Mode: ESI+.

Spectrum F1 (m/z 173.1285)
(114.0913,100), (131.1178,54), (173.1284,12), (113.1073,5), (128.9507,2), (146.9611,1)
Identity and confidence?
[M+H]+ of C8H16N2O2, probably N-(4-acetamidobutyl)acetamide, CC(=O)NCCCCNC(C)=O. Class: Carboxylic acids and derivatives. Elutes at 0.5 min.
Structure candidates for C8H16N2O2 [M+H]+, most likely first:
- 77% N-(4-acetamidobutyl)acetamide, CC(=O)NCCCCNC(C)=O
- 23% other
Fragment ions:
- 173.1284 precursor
- 131.1178 C6H15N2O+ (loss of C2H2O)
- 114.0913 C6H12NO+ (loss of C2H5NO)
- 113.1073 C6H13N2+ (loss of C2H4O2)

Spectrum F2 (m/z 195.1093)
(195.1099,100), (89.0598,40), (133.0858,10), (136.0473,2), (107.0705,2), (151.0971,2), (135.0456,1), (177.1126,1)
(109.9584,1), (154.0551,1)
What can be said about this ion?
By mass alone: 133.0858 C6H13O3+, 89.0598 C4H9O2+. Possible markers: 133.0858 (polyethylene glycol unit), 89.0598 (polyethylene glycol unit). Formula candidates: C5H15N4O4+, score 0.14. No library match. Elutes at 0.5 min.

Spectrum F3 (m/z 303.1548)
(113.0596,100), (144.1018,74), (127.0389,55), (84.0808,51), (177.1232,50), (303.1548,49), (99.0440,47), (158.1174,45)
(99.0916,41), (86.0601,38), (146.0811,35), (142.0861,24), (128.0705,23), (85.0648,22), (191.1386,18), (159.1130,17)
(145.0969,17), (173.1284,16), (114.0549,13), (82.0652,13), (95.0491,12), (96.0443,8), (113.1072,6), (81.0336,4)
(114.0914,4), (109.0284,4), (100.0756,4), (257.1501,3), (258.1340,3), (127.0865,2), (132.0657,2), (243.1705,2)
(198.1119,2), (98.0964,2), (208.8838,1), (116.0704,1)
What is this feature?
Ion formula probably C13H23N2O6+. The call may need more than this one scan. Elutes at 0.5 min.
Fragment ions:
- 303.1548 precursor
- 191.1386 C8H19N2O3+ (loss of C5H4O3)
- 177.1232 C7H17N2O3+ (loss of C6H6O3)
- 173.1284 C8H17N2O2+ (loss of C5H6O4)
- 159.1130 C7H15N2O2+ (loss of C6H8O4)
- 158.1174 C8H16NO2+ (loss of C5H7NO4)
- 146.0811 C6H12NO3+ (loss of C7H11NO3)
- 145.0969 C6H13N2O2+ (loss of C7H10O4)
- 144.1018 C7H14NO2+ (loss of C6H9NO4)
- 142.0861 C7H12NO2+ (loss of C6H11NO4)
- 128.0705 C6H10NO2+ (loss of C7H13NO4)
- 127.0389 C6H7O3+ (loss of C7H16N2O3)
- 114.0914 C6H12NO+ (loss of C7H11NO5)
- 114.0549 C5H8NO2+ (loss of C8H15NO4)
- 113.1072 C6H13N2+ (loss of C7H10O6)
- 113.0596 C6H9O2+ (loss of C7H14N2O4)
- 109.0284 C6H5O2+ (loss of C7H18N2O4)
- 99.0916 C5H11N2+
- 99.0440 C5H7O2+
- 96.0443 C5H6NO+
- 95.0491 C6H7O+
- 86.0601 C4H8NO+
- 85.0648 C5H9O+
- 84.0808 C5H10N+
- 82.0652 C5H8N+
- 81.0336 C5H5O+

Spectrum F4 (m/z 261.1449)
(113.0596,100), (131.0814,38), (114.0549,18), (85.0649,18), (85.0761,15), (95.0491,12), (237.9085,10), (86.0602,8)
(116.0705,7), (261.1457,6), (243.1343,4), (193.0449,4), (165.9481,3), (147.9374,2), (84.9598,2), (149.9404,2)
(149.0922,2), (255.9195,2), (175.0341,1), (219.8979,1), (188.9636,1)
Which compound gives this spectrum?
[M+H]+ of C11H20N2O5, probably CC(=CC(=O)N(O)CCCC(N)C(=O)O)CCO. Class: Carboxylic acids and derivatives. Elutes at 0.5 min.
Structure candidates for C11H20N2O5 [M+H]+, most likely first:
- 72% CC(=CC(=O)N(O)CCCC(N)C(=O)O)CCO
- 28% other
Fragment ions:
- 261.1457 precursor
- 131.0814 C5H11N2O2+ (loss of C6H10O3)
- 116.0705 C5H10NO2+ (loss of C6H11NO3)
- 114.0549 C5H8NO2+ (loss of C6H13NO3)
- 113.0596 C6H9O2+ (loss of C5H12N2O3)
- 95.0491 C6H7O+ (loss of C5H14N2O4)
- 86.0602 C4H8NO+ (loss of C7H13NO4)
- 85.0761 C4H9N2+ (loss of C7H12O5)
- 85.0649 C5H9O+ (loss of C6H12N2O4)

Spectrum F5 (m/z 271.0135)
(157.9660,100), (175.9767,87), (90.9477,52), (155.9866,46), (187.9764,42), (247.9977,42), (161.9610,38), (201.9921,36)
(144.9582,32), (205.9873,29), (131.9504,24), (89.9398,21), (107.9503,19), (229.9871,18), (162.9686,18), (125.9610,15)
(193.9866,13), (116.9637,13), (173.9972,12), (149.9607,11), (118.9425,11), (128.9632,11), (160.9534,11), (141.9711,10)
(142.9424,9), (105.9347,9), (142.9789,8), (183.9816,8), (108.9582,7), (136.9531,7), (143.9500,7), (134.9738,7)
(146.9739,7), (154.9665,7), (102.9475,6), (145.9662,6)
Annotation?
Likely inorganic or metal-containing ion. Elutes at 0.5 min.

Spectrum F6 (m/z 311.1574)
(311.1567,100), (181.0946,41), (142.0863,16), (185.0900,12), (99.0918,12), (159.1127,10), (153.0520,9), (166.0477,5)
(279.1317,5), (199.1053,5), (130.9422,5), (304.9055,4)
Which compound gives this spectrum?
Likely formula C13H24N2O5 ([M+Na]+, ion C13H24N2NaO5+). Another ion of the same compound would help confirm this. Elutes at 0.6 min.
Fragment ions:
- 311.1567 precursor
- 279.1317 C12H20N2NaO4+ (loss of CH4O)
- 199.1053 C7H16N2NaO3+ (loss of C6H8O2)
- 185.0900 C6H14N2NaO3+ (loss of C7H10O2)
- 181.0946 C7H14N2NaO2+ (loss of C6H10O3)
- 166.0477 C6H9NNaO3+ (loss of C7H15NO2)
- 159.1127 C7H15N2O2+ (loss of C6H9NaO3)
- 153.0520 C6H10NaO3+ (loss of C7H14N2O2)
- 142.0863 C7H12NO2+ (loss of C6H12NNaO3)
- 99.0918 C5H11N2+

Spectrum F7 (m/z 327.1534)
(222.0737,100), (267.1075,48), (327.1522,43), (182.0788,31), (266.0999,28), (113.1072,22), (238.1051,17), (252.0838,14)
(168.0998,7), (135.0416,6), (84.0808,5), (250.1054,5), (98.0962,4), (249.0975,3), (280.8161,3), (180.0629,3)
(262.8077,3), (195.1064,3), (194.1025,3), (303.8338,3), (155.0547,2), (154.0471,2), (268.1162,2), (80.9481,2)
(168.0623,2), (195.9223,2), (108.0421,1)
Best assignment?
Ion formula probably C13H24N2NaO6+. Elutes at 0.6 min.
Structure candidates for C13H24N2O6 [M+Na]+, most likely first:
- 15% CC(=CC(=O)N(O)CCCC(C(=O)O)[N+](C)(C)[O-])CCO (in silico)
- 85% other
Fragment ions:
- 327.1522 precursor
- 266.0999 C11H17NNaO5+ (loss of C2H7NO)
- 252.0838 C10H15NNaO5+ (loss of C3H9NO)
- 250.1054 C11H17NNaO4+ (loss of C2H7NO2)
- 238.1051 C10H17NNaO4+ (loss of C3H7NO2)
- 222.0737 C9H13NNaO4+ (loss of C4H11NO2)
- 182.0788 C7H13NNaO3+ (loss of C6H11NO3)
- 168.0998 C7H15NNaO2+ (loss of C6H9NO4)
- 135.0416 C6H8NaO2+ (loss of C7H16N2O4)
- 113.1072 C6H13N2+
- 84.0808 C5H10N+

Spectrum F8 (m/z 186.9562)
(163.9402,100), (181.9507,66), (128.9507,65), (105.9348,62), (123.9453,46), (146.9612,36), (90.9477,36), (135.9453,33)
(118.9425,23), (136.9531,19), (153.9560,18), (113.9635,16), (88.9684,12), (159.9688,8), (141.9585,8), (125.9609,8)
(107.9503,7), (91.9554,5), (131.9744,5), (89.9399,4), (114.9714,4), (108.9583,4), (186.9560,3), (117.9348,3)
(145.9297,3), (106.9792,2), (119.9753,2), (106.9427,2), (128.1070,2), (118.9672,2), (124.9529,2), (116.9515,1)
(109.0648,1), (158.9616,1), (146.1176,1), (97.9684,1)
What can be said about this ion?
Likely inorganic or metal-containing ion. Elutes at 0.6 min.

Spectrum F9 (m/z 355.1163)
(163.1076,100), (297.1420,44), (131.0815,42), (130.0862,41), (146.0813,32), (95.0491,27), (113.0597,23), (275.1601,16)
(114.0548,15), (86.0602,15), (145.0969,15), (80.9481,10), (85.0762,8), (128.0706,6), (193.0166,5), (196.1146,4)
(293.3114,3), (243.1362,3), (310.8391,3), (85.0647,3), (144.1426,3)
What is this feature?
Neutral losses: SO3 to 275.1601. By mass alone: 163.1076 C6H15N2O3+, 146.0813 C6H12NO3+, 145.0969 C6H13N2O2+, 131.0815 C5H11N2O2+, 130.0862 C6H12NO2+, 128.0706 C6H10NO2+, 114.0548 C5H8NO2+, 113.0597 C6H9O2+, 95.0491 C6H7O+, 86.0602 C4H8NO+, 85.0762 C4H9N2+. Formula: undetermined. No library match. Elutes at 0.6 min.

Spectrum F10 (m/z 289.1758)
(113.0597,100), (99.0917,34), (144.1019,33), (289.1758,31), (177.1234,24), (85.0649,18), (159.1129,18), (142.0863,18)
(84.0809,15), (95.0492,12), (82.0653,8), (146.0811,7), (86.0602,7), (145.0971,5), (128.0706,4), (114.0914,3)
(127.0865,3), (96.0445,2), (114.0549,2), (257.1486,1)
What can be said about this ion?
Likely formula C13H24N2O5 ([M+H]+, ion C13H25N2O5+). Elutes at 0.6 min.
Structure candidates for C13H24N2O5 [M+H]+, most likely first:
- 22% CNC(CCCN(O)C(=O)C=C(C)CCO)C(=O)OC (in silico)
- 78% other
Fragment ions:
- 289.1758 precursor
- 177.1234 C7H17N2O3+ (loss of C6H8O2)
- 159.1129 C7H15N2O2+ (loss of C6H10O3)
- 146.0811 C6H12NO3+ (loss of C7H13NO2)
- 145.0971 C6H13N2O2+ (loss of C7H12O3)
- 144.1019 C7H14NO2+ (loss of C6H11NO3)
- 142.0863 C7H12NO2+ (loss of C6H13NO3)
- 113.0597 C6H9O2+ (loss of C7H16N2O3)
- 99.0917 C5H11N2+ (loss of C8H14O5)
- 95.0492 C6H7O+ (loss of C7H18N2O4)
- 86.0602 C4H8NO+
- 85.0649 C5H9O+
- 84.0809 C5H10N+
- 82.0653 C5H8N+

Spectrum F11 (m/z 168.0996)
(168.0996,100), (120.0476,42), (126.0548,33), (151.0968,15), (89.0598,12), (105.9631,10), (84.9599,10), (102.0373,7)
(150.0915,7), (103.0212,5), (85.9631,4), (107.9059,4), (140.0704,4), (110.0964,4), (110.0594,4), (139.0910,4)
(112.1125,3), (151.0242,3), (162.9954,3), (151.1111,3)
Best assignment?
By mass alone: 151.0968 C6H15O4+, 112.1125 C7H14N+, 89.0598 C4H9O2+. Possible markers: 89.0598 (polyethylene glycol unit). Formula: undetermined. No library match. Elutes at 0.7 min.

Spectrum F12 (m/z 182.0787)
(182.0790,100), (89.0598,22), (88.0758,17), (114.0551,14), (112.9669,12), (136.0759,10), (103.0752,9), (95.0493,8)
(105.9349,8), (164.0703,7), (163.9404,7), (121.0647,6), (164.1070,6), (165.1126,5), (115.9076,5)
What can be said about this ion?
By mass alone: 114.0551 C5H8NO2+, 103.0752 C5H11O2+, 89.0598 C4H9O2+, 88.0758 C4H10NO+. Possible markers: 89.0598 (polyethylene glycol unit). Formula: undetermined. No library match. Elutes at 0.7 min.

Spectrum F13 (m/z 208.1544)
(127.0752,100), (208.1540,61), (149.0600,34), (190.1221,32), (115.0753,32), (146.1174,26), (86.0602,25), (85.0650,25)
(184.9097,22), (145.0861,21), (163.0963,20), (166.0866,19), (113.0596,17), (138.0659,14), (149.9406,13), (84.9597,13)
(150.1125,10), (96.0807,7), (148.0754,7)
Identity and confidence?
Ion formula probably C9H22NO4+. Elutes at 0.8 min.
Fragment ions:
- 208.1540 precursor
- 163.0963 C7H15O4+ (loss of C2H7N)
- 150.1125 C6H16NO3+ (loss of C3H6O)
- 146.1174 C7H16NO2+ (loss of C2H6O2)
- 145.0861 C7H13O3+ (loss of C2H9NO)
- 127.0752 C7H11O2+ (loss of C2H11NO2)
- 115.0753 C6H11O2+ (loss of C3H11NO2)
- 113.0596 C6H9O2+ (loss of C3H13NO2)
- 96.0807 C6H10N+ (loss of C3H12O4)
- 86.0602 C4H8NO+ (loss of C5H14O3)
- 85.0650 C5H9O+ (loss of C4H13NO3)

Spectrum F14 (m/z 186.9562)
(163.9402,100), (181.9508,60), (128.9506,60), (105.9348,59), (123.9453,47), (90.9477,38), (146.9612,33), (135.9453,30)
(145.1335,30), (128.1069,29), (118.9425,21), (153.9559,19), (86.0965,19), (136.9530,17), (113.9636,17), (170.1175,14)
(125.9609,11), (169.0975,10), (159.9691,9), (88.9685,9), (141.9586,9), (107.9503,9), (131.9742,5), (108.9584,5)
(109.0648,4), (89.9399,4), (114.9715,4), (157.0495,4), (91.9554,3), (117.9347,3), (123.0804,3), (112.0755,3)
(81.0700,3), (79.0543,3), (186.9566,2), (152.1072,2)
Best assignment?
Likely inorganic or metal-containing ion. Elutes at 1.0 min.

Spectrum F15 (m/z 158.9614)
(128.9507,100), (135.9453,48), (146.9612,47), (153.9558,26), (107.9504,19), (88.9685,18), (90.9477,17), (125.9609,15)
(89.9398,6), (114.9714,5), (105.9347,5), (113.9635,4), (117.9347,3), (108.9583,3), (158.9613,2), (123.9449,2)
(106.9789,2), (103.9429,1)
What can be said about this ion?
Likely inorganic or metal-containing ion. Elutes at 1.1 min.

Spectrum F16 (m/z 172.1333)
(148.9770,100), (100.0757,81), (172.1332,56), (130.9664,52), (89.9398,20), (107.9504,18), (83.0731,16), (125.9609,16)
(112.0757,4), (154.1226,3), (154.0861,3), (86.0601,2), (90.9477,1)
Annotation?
Ion formula probably C9H18NO2+. The call may need more than this one scan. Some main peaks are unassigned, so the spectrum may be mixed. Elutes at 1.2 min.

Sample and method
Species: Eutypa lata
Mass spectrometer: Q Exactive
Preparation in this study: Fungal culture extracts analysed by LC-MS on a Q Exactive.
Treatment: iron added
Extract: culture extract
Study: Fungal siderophores with iron-addition
